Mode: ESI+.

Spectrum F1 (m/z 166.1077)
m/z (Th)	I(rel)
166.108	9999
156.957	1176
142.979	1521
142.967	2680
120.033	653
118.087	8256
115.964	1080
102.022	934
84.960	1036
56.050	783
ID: Fragment formulas: 118.087 C5H12NO2+, 56.050 C3H6N+. Composition C6H16NO4+; not identified further. Retention 350 s.

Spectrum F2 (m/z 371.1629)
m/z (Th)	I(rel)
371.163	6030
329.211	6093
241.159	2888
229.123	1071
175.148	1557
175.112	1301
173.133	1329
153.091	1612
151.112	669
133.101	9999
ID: Likely siloxane background ion. This scan alone may not settle the call. Retention 628 s.

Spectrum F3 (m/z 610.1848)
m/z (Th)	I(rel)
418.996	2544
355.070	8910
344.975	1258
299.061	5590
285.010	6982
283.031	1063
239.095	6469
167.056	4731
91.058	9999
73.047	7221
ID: Likely siloxane background ion. Retention 453 s.

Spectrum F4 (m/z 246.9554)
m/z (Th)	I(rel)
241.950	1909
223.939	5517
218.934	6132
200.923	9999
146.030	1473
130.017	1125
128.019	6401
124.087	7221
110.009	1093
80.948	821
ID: Likely inorganic or metal-containing ion. Retention 571 s.

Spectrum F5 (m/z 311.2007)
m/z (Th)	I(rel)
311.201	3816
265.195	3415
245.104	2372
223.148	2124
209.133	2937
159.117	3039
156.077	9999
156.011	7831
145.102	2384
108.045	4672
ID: Composition C21H27O2+; not identified further. This scan alone may not settle the call. Some main peaks are unassigned, so the spectrum may be mixed. Retention 420 s.

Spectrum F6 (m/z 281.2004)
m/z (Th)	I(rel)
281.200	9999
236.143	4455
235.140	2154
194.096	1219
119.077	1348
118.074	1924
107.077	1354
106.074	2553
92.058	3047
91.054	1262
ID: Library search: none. Formula: undetermined. Mass differences fit C2H7N to 236.143. By mass alone: 91.054 C7H7+. Retention 348 s.

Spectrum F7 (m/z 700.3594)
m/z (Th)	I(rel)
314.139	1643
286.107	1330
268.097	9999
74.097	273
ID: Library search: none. Tentative formulas, best first: C40H50N3O8+ (91% of fragment height). Retention 542 s.

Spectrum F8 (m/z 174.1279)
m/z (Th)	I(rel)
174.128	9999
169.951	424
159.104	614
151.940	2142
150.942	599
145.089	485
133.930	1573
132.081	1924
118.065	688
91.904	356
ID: Fragments: 132.081 C9H10N+, 118.065 C8H8N+. Composition C12H16N+; not identified further. Retention 423 s.

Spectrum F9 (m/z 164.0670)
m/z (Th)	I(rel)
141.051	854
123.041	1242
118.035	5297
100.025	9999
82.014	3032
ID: Probably not a sample metabolite as such: magnesium adduct ion, MgC6H10N3O+. Retention 570 s.

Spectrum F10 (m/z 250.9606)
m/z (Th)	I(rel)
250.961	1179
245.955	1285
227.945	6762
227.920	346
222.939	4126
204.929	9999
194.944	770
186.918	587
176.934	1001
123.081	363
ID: Likely inorganic or metal-containing ion. Retention 605 s.

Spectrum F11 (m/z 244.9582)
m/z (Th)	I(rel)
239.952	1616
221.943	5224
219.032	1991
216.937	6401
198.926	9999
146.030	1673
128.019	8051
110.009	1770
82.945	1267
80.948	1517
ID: Likely inorganic or metal-containing ion. Retention 577 s.

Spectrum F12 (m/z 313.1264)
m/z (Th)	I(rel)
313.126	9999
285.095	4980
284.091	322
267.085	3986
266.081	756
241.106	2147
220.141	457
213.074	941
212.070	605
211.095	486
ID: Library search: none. Tentative formulas, best first: C19H21O2S+ (52% of fragment height); C13H22NaO7+ (62% of fragment height). Mass differences fit C2H4 to 285.095, C2H6O to 267.085. Retention 405 s.

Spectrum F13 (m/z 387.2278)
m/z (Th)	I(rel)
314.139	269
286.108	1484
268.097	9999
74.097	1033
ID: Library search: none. Tentative formulas, best first: C22H31N2O4+ (44% of fragment height). By mass alone: 74.097 C4H12N+. Retention 552 s.

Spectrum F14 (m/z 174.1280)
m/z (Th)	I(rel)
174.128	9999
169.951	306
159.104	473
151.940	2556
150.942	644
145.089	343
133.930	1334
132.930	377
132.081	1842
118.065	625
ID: Fragments: 132.081 C9H10N+, 118.065 C8H8N+. Composition C12H16N+; not identified further. Retention 446 s.

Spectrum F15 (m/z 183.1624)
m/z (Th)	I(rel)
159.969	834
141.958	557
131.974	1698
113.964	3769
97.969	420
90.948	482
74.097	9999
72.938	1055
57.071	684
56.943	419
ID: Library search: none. Formula: undetermined. By mass alone: 74.097 C4H12N+. Retention 344 s.

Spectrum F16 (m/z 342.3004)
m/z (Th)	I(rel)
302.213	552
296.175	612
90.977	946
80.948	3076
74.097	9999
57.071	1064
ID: Ion formula probably C20H40NO3+. Another ion of the same compound would help confirm this. Retention 608 s.

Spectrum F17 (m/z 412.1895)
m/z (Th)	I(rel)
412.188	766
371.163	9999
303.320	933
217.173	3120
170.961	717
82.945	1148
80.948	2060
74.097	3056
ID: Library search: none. Formula: undetermined. By mass alone: 74.097 C4H12N+. Retention 621 s.

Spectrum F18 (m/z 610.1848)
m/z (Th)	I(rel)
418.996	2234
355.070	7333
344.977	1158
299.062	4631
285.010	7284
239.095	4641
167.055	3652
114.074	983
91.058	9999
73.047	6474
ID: Likely siloxane background ion. Retention 496 s.

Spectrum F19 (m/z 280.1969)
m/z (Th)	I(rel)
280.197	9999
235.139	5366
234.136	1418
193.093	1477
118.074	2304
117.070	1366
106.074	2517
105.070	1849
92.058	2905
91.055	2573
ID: Ion formula probably C20H24N+. The selected precursor is its M+2 isotope peak. Retention 349 s.

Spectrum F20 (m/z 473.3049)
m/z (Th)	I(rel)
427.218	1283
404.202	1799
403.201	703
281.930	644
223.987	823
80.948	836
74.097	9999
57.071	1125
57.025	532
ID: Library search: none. Formula: undetermined. By mass alone: 74.097 C4H12N+, 57.071 C4H9+. Retention 601 s.

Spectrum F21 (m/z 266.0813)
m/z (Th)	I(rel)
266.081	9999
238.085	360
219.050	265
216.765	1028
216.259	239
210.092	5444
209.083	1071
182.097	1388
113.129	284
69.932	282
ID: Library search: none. Tentative formulas, best first: C16H12NO3+ (43% of fragment height). Assuming C16H12NO3+: fragment formulas: 210.092 C14H12NO+, 182.097 C13H12N+. Retention 405 s.

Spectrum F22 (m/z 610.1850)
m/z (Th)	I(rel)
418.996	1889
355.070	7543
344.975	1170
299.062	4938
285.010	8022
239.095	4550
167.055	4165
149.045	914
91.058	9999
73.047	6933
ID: Likely siloxane background ion. Retention 409 s.

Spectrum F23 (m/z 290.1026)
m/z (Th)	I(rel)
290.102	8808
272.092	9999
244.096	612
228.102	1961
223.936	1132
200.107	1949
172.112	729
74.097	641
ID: Assigned ions: 272.092 C15H14NO4+, 228.102 C14H14NO2+, 200.107 C13H14NO+. Ion C15H16NO5+, likely [M+H]+ of C15H15NO5; structure open. Retention 396 s.

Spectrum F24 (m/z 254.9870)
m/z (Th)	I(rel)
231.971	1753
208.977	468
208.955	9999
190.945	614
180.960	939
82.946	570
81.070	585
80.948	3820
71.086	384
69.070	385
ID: Likely inorganic or metal-containing ion. Retention 591 s.

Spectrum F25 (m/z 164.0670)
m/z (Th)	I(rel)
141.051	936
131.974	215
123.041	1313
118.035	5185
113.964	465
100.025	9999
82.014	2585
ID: Probably not a sample metabolite as such: magnesium adduct ion, MgC6H10N3O+. Retention 604 s.

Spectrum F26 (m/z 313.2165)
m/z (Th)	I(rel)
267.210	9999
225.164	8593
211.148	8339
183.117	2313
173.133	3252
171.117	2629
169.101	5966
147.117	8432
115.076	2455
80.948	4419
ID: Peaks explained: 225.164 C17H21+, 211.148 C16H19+, 169.101 C13H13+, 147.117 C11H15+. Composition C21H29O2+; not identified further. Likely class: Prenol lipids. Retention 588 s.

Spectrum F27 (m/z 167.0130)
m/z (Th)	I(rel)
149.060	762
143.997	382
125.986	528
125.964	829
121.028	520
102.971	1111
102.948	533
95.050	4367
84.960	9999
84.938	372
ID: Likely inorganic or metal-containing ion. Retention 559 s.

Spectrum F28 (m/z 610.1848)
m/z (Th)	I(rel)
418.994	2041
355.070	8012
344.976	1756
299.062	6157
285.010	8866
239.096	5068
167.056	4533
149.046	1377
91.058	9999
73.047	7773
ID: Likely siloxane background ion. Retention 558 s.

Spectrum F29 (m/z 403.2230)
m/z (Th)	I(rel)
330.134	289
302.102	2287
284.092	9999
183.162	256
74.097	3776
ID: Fragment formulas: 302.102 C16H16NO5+, 74.097 C4H12N+. Ion formula probably C22H31N2O5+. Some main peaks are unassigned, so the spectrum may be mixed. Retention 414 s.

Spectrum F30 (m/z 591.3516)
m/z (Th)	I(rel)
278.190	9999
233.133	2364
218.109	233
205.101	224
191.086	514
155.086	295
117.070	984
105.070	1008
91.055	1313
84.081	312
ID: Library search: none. Formula: undetermined. By mass alone: 117.070 C9H9+, 105.070 C8H9+, 91.055 C7H7+. Retention 347 s.

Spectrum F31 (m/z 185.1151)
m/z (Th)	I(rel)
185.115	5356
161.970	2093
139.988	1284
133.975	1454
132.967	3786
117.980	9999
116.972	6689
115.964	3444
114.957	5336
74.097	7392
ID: Likely inorganic or metal-containing ion. Retention 497 s.

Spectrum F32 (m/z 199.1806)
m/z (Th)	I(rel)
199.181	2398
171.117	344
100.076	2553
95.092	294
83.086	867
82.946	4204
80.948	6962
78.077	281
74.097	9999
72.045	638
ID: Ion C11H23N2O+, likely [M+H]+ of C11H22N2O; structure open. Retention 618 s.
Possible structures for C11H22N2O [M+H]+ (probability): 3-cyclohexyl-1,1-diethylurea, CCN(CC)C(=O)NC1CCCCC1, p=0.34; other, p=0.66

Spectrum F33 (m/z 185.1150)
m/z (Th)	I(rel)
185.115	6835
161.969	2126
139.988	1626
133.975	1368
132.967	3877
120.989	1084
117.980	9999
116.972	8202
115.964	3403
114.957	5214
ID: Likely inorganic or metal-containing ion. Retention 589 s.

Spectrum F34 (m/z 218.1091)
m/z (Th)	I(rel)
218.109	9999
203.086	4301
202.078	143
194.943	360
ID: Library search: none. Tentative formulas, best first: C12H13FN3+ (69% of fragment height). If right, neutral C12H12FN3, [M+H]+. Retention 347 s.

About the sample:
MS platform: Q Exactive HF
Preparation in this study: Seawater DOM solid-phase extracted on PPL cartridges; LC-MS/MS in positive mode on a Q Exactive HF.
Run type: pooled QC
Method: LC-MS/MS positive mode, Q Exactive HF
Title: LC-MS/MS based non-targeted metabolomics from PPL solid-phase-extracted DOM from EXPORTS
